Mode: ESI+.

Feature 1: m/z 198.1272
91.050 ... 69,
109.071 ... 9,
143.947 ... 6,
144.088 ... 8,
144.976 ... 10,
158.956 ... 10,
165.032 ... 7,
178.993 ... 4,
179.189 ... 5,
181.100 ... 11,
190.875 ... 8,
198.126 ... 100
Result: Best ion formula, uncertain: C14H16N+. tR 7.5 min.

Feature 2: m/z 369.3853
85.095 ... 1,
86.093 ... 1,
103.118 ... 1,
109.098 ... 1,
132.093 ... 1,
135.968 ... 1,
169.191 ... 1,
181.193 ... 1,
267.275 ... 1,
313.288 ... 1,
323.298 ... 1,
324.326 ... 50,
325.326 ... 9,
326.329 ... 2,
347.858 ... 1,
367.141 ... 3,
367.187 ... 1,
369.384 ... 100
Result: C23H49N2O+; most likely C23H48N2O as [M+H]+. No structure assigned. This scan alone may not settle the call. tR 7.5 min.
Candidates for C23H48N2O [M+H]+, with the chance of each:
- 37% Stearamidopropyl dimethylamine, CCCCCCCCCCCCCCCCCC(=O)NCCCN(C)C
- 16% N-[3-(dimethylamino)propyl]-16-methylheptadecanamide, CC(C)CCCCCCCCCCCCCCC(=O)NCCCN(C)C
- 4% N-[1-(dimethylamino)propan-2-yl]octadecanamide, CCCCCCCCCCCCCCCCCC(=O)NC(C)CN(C)C
- 43% not listed
Assigned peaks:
- 324.326 C21H42NO+
- 369.384 C23H49N2O+ (precursor)

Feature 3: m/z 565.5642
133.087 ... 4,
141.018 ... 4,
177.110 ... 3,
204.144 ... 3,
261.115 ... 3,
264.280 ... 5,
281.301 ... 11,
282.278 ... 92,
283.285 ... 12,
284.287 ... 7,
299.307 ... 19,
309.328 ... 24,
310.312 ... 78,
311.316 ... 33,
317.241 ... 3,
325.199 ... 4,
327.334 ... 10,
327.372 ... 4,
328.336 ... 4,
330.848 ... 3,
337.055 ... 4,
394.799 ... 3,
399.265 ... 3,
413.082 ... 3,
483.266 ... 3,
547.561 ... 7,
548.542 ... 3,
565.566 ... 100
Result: Tentatively N-[2-(hexadecanoylamino)ethyl]octadecanamide, CCCCCCCCCCCCCCCCCC(=O)NCCNC(=O)CCCCCCCCCCCCCCC or a related isomer (C36H72N2O2, [M+H]+). tR 7.3 min.
Candidates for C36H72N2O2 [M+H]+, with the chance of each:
- 70% N-[2-(hexadecanoylamino)ethyl]octadecanamide, CCCCCCCCCCCCCCCCCC(=O)NCCNC(=O)CCCCCCCCCCCCCCC
- 30% not listed
Assigned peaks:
- 282.278 C18H36NO+
- 299.307 C18H39N2O+
- 309.328 C20H41N2+
- 310.312 C20H40NO+
- 327.334 C20H43N2O+
- 327.372 C21H47N2+
- 565.566 C36H73N2O2+ (precursor)

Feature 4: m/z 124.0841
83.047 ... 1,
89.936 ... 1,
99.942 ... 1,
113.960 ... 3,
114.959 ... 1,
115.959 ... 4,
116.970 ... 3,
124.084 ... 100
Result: Reads as inorganic or metal-containing ion. This scan alone may not settle the call. tR 7.5 min.

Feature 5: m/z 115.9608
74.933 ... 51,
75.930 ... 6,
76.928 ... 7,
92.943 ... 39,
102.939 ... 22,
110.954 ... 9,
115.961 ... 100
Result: Reads as inorganic or metal-containing ion. tR 7.5 min.

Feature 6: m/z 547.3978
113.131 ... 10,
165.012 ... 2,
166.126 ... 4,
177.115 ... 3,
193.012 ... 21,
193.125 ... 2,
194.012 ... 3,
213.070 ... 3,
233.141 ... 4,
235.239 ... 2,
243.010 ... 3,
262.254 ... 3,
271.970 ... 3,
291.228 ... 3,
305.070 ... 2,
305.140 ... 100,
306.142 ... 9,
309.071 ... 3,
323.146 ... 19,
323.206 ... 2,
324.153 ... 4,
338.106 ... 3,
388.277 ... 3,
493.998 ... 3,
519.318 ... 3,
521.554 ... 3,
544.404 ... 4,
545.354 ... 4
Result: C33H55O6+; most likely C33H54O6 as [M+H]+. No structure assigned. Likely class: Benzene and substituted derivatives. tR 7.2 min.
Candidates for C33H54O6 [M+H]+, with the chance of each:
- 30% Tris(2-ethylhexyl)trimellitate, CCCCC(CC)COC(=O)c1ccc(C(=O)OCC(CC)CCCC)c(C(=O)OCC(CC)CCCC)c1
- 14% trioctyl benzene-1,2,4-tricarboxylate, CCCCCCCCOC(=O)c1ccc(C(=O)OCCCCCCCC)c(C(=O)OCCCCCCCC)c1
- 9% tris(6-methylheptyl) benzene-1,2,4-tricarboxylate, CC(C)CCCCCOC(=O)c1ccc(C(=O)OCCCCCC(C)C)c(C(=O)OCCCCCC(C)C)c1
- 4% trioctan-2-yl benzene-1,2,4-tricarboxylate, CCCCCCC(C)OC(=O)c1ccc(C(=O)OC(C)CCCCCC)c(C(=O)OC(C)CCCCCC)c1
- 43% not listed
Assigned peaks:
- 113.131 C8H17+
- 193.012 C9H5O5+
- 305.140 C17H21O5+
- 323.146 C17H23O6+

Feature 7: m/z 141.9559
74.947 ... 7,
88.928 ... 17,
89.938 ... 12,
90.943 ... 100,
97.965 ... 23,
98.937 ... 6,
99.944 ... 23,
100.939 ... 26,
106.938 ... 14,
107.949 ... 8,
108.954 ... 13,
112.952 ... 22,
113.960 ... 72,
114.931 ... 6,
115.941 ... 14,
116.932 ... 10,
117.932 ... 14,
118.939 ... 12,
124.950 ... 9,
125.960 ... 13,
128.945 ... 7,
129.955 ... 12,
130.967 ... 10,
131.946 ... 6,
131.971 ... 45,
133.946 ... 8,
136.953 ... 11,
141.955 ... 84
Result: Reads as inorganic or metal-containing ion. tR 7.6 min.

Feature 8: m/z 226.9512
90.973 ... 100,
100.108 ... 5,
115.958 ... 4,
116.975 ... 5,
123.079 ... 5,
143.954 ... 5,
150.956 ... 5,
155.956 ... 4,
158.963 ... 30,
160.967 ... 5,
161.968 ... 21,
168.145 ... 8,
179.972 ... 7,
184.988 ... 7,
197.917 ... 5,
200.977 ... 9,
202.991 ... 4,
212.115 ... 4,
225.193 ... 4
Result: Reads as salt cluster ion (C3H3O6Na4+). tR 7.5 min.

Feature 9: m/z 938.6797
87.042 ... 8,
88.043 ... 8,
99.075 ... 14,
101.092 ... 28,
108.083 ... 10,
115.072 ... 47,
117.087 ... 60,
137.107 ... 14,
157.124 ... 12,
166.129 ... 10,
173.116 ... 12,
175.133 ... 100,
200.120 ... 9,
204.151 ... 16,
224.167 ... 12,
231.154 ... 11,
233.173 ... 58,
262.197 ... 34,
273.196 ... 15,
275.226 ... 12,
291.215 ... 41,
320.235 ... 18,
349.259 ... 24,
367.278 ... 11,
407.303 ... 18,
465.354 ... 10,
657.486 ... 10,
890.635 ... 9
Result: By mass alone: 137.107 C8H13N2+, 87.042 C4H7O2+. tR 7.3 min.

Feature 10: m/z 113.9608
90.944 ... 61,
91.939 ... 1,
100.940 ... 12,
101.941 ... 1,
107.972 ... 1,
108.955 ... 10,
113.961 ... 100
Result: Reads as inorganic or metal-containing ion. This scan alone may not settle the call. tR 7.6 min.

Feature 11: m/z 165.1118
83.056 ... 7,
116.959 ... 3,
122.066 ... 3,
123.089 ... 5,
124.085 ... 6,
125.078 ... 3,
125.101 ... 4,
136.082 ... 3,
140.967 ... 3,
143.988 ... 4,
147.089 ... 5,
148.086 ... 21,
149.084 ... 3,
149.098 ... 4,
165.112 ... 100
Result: Best ion formula, uncertain: C8H13N4+. This scan alone may not settle the call. tR 7.5 min.

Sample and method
Organism: Homo sapiens
Acquired on: maXis
Clinical group: healthy
Material: skin
Project: DrugMetabolism
Tags: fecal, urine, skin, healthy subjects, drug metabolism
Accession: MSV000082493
